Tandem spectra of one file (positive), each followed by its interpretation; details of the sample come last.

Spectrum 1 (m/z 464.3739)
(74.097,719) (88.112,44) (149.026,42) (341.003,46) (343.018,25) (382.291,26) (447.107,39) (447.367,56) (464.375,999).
Assigned ions: 88.112 C5H14N+, 74.097 C4H12N+. Ion formula probably C28H50NO4+. Likely class: Steroids and steroid derivatives. Elutes at 601 s.

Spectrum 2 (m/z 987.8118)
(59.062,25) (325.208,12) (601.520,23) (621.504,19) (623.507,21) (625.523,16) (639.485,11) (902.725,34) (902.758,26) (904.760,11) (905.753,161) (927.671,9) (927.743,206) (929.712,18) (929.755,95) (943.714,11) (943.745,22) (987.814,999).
Tentatively the lipid PS O-50:2 (C56H108NO9P, [M+NH4]+). A better scan would help confirm this. Elutes at 615 s.

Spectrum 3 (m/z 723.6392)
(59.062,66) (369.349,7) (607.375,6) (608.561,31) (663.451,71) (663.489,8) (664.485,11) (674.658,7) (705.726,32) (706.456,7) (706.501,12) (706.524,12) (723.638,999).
Ion formula probably C47H83N2O3+. This ion alone may not settle the call. Elutes at 594 s.

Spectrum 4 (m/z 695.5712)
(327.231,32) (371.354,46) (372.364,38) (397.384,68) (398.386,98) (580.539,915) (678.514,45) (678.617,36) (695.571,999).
Ion formula probably C47H76NaO2+. Elutes at 655 s.

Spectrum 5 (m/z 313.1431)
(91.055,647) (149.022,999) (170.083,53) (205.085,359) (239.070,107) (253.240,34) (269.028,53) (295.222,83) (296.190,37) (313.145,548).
[M+H]+ of C19H20O4; probably Benzyl butyl phthalate, CCCCOC(=O)c1ccccc1C(=O)OCc1ccccc1 or a near isomer. Likely class: Benzene and substituted derivatives. Elutes at 594 s.
Structure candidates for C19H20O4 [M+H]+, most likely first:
- Benzyl butyl phthalate, CCCCOC(=O)c1ccccc1C(=O)OCc1ccccc1 (71%)
- not listed (29%)

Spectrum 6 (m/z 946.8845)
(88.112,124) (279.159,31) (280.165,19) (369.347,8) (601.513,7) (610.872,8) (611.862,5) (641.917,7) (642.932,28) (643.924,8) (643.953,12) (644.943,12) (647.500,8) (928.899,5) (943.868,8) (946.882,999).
Ion formula probably C60H116NO6+. Elutes at 643 s.

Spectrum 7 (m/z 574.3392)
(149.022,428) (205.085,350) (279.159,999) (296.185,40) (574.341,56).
[2M+NH4]+ of C16H22O4; probably Dibutyl phthalate, CCCCOC(=O)c1ccccc1C(=O)OCCCC or a near isomer. This ion alone may not settle the call. Elutes at 707 s.

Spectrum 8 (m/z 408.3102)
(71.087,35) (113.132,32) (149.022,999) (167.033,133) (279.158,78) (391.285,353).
Ion C24H42NO4+, likely [M+NH4]+ of C24H38O4; structure open. Likely class: Benzene and substituted derivatives. Elutes at 596 s.
Structure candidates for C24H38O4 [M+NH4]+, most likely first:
- Bis(2-ethylhexyl) terephthalate, CCCCC(CC)COC(=O)c1ccc(C(=O)OCC(CC)CCCC)cc1 (30%)
- bis(2-ethylhexyl) benzene-1,3-dicarboxylate, CCCCC(CC)COC(=O)c1cccc(C(=O)OCC(CC)CCCC)c1 (9%)
- dioctyl benzene-1,4-dicarboxylate, CCCCCCCCOC(=O)c1ccc(C(=O)OCCCCCCCC)cc1 (6%)
- bis(6-methylheptyl) benzene-1,3-dicarboxylate, CC(C)CCCCCOC(=O)c1cccc(C(=O)OCCCCCC(C)C)c1 (4%)
- dioctyl benzene-1,3-dicarboxylate, CCCCCCCCOC(=O)c1cccc(C(=O)OCCCCCCCC)c1 (4%)
- not listed (47%)

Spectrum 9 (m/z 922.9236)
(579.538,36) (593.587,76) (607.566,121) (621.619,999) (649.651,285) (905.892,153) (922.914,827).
Neutral losses: NH3 to 905.892. Ion formula probably C59H120NO5+. Elutes at 727 s.

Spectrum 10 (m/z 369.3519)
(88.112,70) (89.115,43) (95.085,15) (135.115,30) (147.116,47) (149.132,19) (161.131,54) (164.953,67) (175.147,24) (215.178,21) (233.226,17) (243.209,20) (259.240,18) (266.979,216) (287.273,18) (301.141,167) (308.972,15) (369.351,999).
Fragment formulas: 175.147 C13H19+, 161.131 C12H17+, 147.116 C11H15+, 135.115 C10H15+. Ion formula C27H45+; adduct and structure open. Elutes at 738 s.

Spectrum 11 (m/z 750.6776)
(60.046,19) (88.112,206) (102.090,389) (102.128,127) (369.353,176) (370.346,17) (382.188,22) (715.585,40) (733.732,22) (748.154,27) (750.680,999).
Ranked ion formulas (unconfirmed): C50H88NO3+ (71% of fragment height). If C50H88NO3+: peaks explained: 370.346 C26H44N+, 369.353 C27H45+. Elutes at 647 s.

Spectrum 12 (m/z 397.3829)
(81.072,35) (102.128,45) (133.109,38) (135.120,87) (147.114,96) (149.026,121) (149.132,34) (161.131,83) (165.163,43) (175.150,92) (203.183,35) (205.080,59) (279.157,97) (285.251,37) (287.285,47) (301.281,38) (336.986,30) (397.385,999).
Ion formula probably C29H49+. Elutes at 655 s.

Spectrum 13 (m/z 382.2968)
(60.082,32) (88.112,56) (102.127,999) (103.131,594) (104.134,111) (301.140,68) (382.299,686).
By mass alone: 102.127 C6H16N+, 88.112 C5H14N+. Elutes at 751 s.

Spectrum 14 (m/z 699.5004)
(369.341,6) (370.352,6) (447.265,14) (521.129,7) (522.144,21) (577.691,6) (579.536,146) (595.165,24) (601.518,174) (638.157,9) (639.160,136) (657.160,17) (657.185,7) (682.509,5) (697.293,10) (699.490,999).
Neutral losses: H3PO4 to 601.518. Ion formula probably C37H73NaO8P+. A better scan would help confirm this. Elutes at 675 s.

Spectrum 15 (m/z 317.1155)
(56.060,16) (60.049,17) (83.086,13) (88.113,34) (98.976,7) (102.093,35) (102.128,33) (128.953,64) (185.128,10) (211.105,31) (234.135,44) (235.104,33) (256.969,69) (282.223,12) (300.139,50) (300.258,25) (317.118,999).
By mass alone: 102.128 C6H16N+, 88.113 C5H14N+, 83.086 C6H11+. Elutes at 669 s.

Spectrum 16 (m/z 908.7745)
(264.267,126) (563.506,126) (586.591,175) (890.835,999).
Main product ions: 586.591 C40H76NO+, 264.267 C18H34N+. Ion formula C58H102NO6+; adduct and structure open. Elutes at 614 s.

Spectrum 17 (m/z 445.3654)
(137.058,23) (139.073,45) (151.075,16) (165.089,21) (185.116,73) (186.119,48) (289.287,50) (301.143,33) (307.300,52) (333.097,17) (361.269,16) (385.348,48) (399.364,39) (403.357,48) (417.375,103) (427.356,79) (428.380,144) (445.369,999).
Ion formula probably C29H49O3+. A better scan would help confirm this. Elutes at 723 s.

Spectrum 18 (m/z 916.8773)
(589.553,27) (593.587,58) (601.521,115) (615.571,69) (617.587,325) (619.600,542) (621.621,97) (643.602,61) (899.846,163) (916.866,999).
Neutral losses: NH3 to 899.846. Ion formula probably C59H114NO5+. Elutes at 680 s.

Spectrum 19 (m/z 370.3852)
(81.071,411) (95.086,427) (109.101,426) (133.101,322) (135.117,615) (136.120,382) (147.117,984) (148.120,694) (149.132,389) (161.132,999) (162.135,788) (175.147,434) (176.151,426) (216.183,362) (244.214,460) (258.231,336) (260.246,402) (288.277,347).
By mass alone: 161.132 C12H17+, 147.117 C11H15+, 135.117 C10H15+, 109.101 C8H13+, 95.086 C7H11+. Elutes at 641 s.

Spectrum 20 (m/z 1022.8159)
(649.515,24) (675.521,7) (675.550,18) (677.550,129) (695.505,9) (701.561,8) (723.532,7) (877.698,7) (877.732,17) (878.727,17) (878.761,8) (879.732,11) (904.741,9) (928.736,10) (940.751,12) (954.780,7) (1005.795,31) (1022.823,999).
Fragments: 1005.795 C67H105O6+, 677.550 C45H73O4+. Ion C67H108NO6+, likely [M+NH4]+ of C67H104O6; structure open. Likely class: Glycerolipids. Elutes at 615 s.

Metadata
Sample origin: Mus musculus
Treatment: high-fat diet plus streptozotocin
Strain: C57BL/6
Time: 24 weeks of age
Material: plasma
Title: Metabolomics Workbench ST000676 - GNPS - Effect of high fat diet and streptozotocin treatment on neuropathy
